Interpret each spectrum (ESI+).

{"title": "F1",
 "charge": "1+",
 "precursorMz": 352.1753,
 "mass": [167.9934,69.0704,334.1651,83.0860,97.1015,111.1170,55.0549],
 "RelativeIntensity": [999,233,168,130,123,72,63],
 "ion": ["C7H6NS2+","C5H9+","","C6H11+","C7H13+","C8H15+","C4H7+"]}
Tentatively 1-(1,3-benzothiazol-2-ylsulfanyl)dodecan-2-ol, CCCCCCCCCCC(O)CSc1nc2ccccc2s1 or a related isomer (C19H29NOS2, [M+H]+). Class: Benzothiazoles. Estimated probability 0.53. Observed at 37.4 min.
Structure candidates for C19H29NOS2 [M+H]+, most likely first: 1-(1,3-benzothiazol-2-ylsulfanyl)dodecan-2-ol, CCCCCCCCCCC(O)CSc1nc2ccccc2s1: 29%; CCCCCCCCCC(C)(O)CSc1nc2ccccc2s1 (in silico): 3%; not listed: 68%

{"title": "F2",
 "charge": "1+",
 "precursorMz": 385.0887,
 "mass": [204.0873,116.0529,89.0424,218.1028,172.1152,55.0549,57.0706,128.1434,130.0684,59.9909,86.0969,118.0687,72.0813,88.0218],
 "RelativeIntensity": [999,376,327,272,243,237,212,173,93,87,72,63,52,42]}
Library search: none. No formula scored well. Fragments with one fitting formula: 128.1434 C8H18N+, 86.0969 C5H12N+, 72.0813 C4H10N+. Observed at 39.0 min.

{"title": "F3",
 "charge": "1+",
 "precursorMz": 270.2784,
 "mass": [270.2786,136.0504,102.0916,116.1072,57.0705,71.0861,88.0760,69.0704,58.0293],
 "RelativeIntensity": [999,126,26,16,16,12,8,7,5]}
C17H36NO+; most likely C17H35NO as [M+H]+. No structure assigned. Observed at 37.2 min.

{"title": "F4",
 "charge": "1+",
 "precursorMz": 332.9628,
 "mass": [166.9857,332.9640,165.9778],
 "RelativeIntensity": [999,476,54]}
Possibly a dimer of the ion at 166.9857. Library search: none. Candidate ion formulas, none certain: C10H6FN2O6S2+ (score 0.52, explains 90%). Top candidate: [M+H]+ of C10H5FN2O6S2. Observed at 38.5 min.

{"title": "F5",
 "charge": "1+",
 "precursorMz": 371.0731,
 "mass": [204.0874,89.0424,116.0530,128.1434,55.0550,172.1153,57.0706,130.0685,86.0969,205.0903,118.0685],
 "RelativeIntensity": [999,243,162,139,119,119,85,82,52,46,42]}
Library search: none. No formula scored well. Fragments with one fitting formula: 128.1434 C8H18N+, 86.0969 C5H12N+, 57.0706 C4H9+. Observed at 37.8 min.

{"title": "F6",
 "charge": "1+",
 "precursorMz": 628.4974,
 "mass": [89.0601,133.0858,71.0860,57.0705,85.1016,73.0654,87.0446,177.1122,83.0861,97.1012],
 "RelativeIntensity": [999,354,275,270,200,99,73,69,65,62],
 "ion": ["C4H9O2+","C6H13O3+","C5H11+","C4H9+","C6H13+","C4H9O+","C4H7O2+","C8H17O4+","C6H11+","C7H13+"]}
C32H70NO10+; most likely C32H66O10 as [M+NH4]+. No structure assigned. Class: Organooxygen compounds. Estimated probability 0.97. Observed at 37.8 min.
Structure candidates for C32H66O10 [M+NH4]+, most likely first: CCCCCCCCCCCCCCOCCOCCOCCOCCOCCOCCOCCOCCOCCO: 30%; not listed: 70%

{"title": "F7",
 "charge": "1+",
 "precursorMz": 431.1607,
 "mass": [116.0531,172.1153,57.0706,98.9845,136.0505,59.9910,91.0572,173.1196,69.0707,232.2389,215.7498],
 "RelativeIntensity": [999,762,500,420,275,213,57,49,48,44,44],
 "ion": ["C5H10NS+","C9H18NS+","C4H9+","","","CH2NS+","C4H11S+","","C5H9+","",""]}
C18H36KN2OS3+; most likely C18H36N2OS3 as [M+K]+. No structure assigned. This ion alone may not settle the call. Estimated probability 0.80. Observed at 38.7 min.

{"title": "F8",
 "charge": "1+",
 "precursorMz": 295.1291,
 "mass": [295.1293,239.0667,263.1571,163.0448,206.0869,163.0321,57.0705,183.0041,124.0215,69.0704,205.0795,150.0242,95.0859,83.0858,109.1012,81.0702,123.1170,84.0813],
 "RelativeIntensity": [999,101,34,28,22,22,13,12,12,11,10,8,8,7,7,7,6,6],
 "ion": ["precursor","C11H15N2S2+","","C9H9NS+•","C11H14N2S+•","C8H7N2S+","C4H9+","C7H7N2S2+","C6H6NS+","C5H9+","C11H13N2S+","","C7H11+","C6H11+","C8H13+","C6H9+","C9H15+","C5H10N+"]}
C15H23N2S2+; most likely C15H22N2S2 as [M+H]+. No structure assigned. Estimated probability 0.78. Observed at 38.0 min.

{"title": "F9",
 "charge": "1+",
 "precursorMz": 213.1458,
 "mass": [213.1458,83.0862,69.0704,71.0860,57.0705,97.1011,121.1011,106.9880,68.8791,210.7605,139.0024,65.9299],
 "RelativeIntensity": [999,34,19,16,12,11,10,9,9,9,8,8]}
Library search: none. No formula scored well. Fragments with one fitting formula: 71.0860 C5H11+, 57.0705 C4H9+. Observed at 37.8 min.

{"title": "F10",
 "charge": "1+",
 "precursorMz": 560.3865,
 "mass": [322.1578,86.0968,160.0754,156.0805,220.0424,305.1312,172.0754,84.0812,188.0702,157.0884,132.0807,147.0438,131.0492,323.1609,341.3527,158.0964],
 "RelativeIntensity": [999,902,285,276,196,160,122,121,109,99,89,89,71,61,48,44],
 "ion": ["","C5H12N+","C10H10NO+","C11H10N+","C11H10NO2S+","","C11H10NO+","C5H10N+","C11H10NO2+","","C9H10N+","C9H7O2+","C9H7O+","","C21H45N2O+","C11H12N+"]}
C32H54N3O3S+; most likely C32H53N3O3S as [M+H]+. No structure assigned. Class: Naphthalenes. Estimated probability 0.90. Observed at 39.1 min.
Structure candidates for C32H53N3O3S [M+H]+, most likely first: CCCCCCCCCCCCCCCC(=O)NCCCCCNS(=O)(=O)c1cccc2c(NC)cccc12 (in silico): 20%; not listed: 80%

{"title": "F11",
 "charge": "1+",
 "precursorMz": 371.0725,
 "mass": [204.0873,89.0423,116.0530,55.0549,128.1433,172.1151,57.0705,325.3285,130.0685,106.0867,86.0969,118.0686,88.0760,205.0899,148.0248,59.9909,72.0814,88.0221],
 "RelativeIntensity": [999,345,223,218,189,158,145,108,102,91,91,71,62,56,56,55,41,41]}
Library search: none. No formula scored well. Fragments with one fitting formula: 128.1433 C8H18N+, 106.0867 C4H12NO2+, 88.0760 C4H10NO+, 86.0969 C5H12N+, 57.0705 C4H9+. Observed at 38.6 min.

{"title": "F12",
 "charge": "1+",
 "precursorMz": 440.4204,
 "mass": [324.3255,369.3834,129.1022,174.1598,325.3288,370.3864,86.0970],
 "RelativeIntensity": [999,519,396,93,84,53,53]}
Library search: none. No formula scored well. Fragments with one fitting formula: 129.1022 C6H13N2O+, 86.0970 C5H12N+. Observed at 39.7 min.

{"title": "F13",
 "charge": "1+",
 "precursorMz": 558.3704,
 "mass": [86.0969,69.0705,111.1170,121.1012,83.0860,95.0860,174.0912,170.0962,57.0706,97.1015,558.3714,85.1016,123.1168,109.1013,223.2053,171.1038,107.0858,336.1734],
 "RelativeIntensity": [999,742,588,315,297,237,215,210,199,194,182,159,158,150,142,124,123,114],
 "ion": ["C5H12N+","C5H9+","C8H15+","C9H13+","C6H11+","C7H11+","C11H12NO+","C12H12N+","C4H9+","C7H13+","precursor","C6H13+","C9H15+","C8H13+","C15H27O+","C12H13N+•","C8H11+",""]}
Ion formula probably C32H52N3O3S+. Estimated probability 0.61. Observed at 37.4 min.

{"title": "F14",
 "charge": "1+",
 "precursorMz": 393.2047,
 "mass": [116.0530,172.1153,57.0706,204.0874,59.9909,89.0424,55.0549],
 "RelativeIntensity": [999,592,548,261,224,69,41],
 "ion": ["C5H10NS+","C9H18NS+","C4H9+","C9H18NS2+","CH2NS+","C4H9S+","C4H7+"]}
C18H37N2OS3+; most likely C18H36N2OS3 as [M+H]+. No structure assigned. Estimated probability 0.89. Observed at 38.9 min.
Structure candidates for C18H36N2OS3 [M+H]+, most likely first: CCCCN(CCCC)C(=O)SSC(=S)N(CCCC)CCCC (in silico): 16%; CCCCN(CCCC)C(=S)S(=O)C(=S)N(CCCC)CCCC (in silico): 3%; not listed: 81%

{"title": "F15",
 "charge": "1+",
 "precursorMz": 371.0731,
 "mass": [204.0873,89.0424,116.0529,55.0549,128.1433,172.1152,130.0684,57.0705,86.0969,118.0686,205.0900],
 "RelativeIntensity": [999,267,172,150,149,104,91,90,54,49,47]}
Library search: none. No formula scored well. Fragments with one fitting formula: 128.1433 C8H18N+, 86.0969 C5H12N+, 57.0705 C4H9+. Observed at 37.3 min.

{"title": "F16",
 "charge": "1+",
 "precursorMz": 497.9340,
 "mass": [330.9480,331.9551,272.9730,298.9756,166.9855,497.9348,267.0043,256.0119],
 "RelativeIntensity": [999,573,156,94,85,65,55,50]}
Reads as inorganic or metal-containing ion. Estimated probability 0.80. Observed at 39.1 min.

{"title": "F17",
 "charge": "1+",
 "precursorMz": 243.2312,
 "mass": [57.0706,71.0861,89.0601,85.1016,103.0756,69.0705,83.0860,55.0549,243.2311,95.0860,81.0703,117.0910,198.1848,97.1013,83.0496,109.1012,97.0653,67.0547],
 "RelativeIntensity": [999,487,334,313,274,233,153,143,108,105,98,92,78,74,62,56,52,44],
 "ion": ["C4H9+","C5H11+","","C6H13+","C5H11O2+","C5H9+","C6H11+","C4H7+","precursor","C7H11+","C6H9+","C6H13O2+","","C7H13+","C5H7O+","C8H13+","C6H9O+","C5H7+"]}
C15H31O2+; most likely C15H30O2 as [M+H]+. No structure assigned. Class: Fatty Acyls. Estimated probability 1.00. Observed at 38.0 min.
Structure candidates for C15H30O2 [M+H]+, most likely first: Pentadecanoic acid, CCCCCCCCCCCCCCC(=O)O: 12%; Methyl tetradecanoate, CCCCCCCCCCCCCC(=O)OC: 4%; not listed: 84%

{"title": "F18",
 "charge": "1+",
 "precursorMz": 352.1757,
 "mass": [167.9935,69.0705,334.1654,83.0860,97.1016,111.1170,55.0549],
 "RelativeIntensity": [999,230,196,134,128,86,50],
 "ion": ["C7H6NS2+","C5H9+","C19H28NS2+","C6H11+","C7H13+","C8H15+","C4H7+"]}
Tentatively 1-(1,3-benzothiazol-2-ylsulfanyl)dodecan-2-ol, CCCCCCCCCCC(O)CSc1nc2ccccc2s1 or a related isomer (C19H29NOS2, [M+H]+). Class: Benzothiazoles. Estimated probability 0.53. Observed at 37.9 min.
Structure candidates for C19H29NOS2 [M+H]+, most likely first: 1-(1,3-benzothiazol-2-ylsulfanyl)dodecan-2-ol, CCCCCCCCCCC(O)CSc1nc2ccccc2s1: 29%; CCCCCCCCCC(C)(O)CSc1nc2ccccc2s1 (in silico): 3%; not listed: 68%

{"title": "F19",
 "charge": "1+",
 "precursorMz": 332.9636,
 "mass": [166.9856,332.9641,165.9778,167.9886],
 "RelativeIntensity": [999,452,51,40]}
Possibly a dimer of the ion at 166.9856. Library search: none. Candidate ion formulas, none certain: C10H6FN2O6S2+ (score 0.74, explains 79%). Top candidate: [M+H]+ of C10H5FN2O6S2. Observed at 39.7 min.

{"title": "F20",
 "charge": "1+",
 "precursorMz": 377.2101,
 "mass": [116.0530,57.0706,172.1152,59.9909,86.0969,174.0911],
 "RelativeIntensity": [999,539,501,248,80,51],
 "ion": ["C5H10NS+","C4H9+","C9H18NS+","CH2NS+","C5H12N+",""]}
Ion formula probably C18H37N2S3+. Estimated probability 0.67. Observed at 38.0 min.
Structure candidates for C18H36N2S3 [M+H]+, most likely first: dibutylcarbamothioyl N,N-dibutylcarbamodithioate, CCCCN(CCCC)C(=S)SC(=S)N(CCCC)CCCC: 30%; CC(C)CN(CC(C)C)C(=S)SC(=S)N(CC(C)C)CC(C)C: 13%; not listed: 57%

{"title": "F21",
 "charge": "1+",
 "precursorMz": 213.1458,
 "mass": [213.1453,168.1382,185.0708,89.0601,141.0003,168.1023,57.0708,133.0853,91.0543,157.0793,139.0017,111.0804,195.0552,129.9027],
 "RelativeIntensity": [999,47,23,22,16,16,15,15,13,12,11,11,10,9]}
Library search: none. No formula scored well. Fragments with one fitting formula: 168.1023 C9H14NO2+, 89.0601 C4H9O2+. Observed at 39.5 min.

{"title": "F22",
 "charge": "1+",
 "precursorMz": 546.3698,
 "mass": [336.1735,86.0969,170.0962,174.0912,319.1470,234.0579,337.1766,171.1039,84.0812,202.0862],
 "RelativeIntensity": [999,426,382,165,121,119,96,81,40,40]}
C31H52N3O3S+; most likely C31H51N3O3S as [M+H]+. No structure assigned. Observed at 38.5 min.

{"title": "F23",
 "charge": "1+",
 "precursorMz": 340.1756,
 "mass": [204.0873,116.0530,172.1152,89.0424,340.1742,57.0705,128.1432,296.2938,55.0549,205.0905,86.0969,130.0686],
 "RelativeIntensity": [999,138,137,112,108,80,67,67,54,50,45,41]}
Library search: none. Candidate ion formulas, none certain: C18H30NOS2+ (score 0.14, explains 77%). Fragments with one fitting formula: 128.1432 C8H18N+, 57.0705 C4H9+, 55.0549 C4H7+. Observed at 39.4 min.

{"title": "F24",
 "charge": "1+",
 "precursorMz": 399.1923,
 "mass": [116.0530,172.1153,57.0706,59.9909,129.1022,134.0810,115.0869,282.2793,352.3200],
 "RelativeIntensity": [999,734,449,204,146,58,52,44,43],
 "ion": ["C5H10NS+","C9H18NS+","C4H9+","CH2NS+","","","","",""]}
Ion formula probably C18H36N2NaS3+. Estimated probability 0.59. Observed at 38.1 min.
Structure candidates for C18H36N2S3 [M+Na]+, most likely first: dibutylcarbamothioyl N,N-dibutylcarbamodithioate, CCCCN(CCCC)C(=S)SC(=S)N(CCCC)CCCC: 30%; not listed: 70%

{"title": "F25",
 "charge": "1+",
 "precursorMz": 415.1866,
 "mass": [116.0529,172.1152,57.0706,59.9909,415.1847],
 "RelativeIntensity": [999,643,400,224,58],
 "ion": ["C5H10NS+","C9H18NS+","C4H9+","CH2NS+","precursor"]}
C18H36N2NaOS3+; most likely C18H36N2OS3 as [M+Na]+. No structure assigned. This ion alone may not settle the call. Estimated probability 0.83. Observed at 38.6 min.

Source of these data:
Source given for the study: environmental samples
Sample metadata: method: carboxylic derivatization
Data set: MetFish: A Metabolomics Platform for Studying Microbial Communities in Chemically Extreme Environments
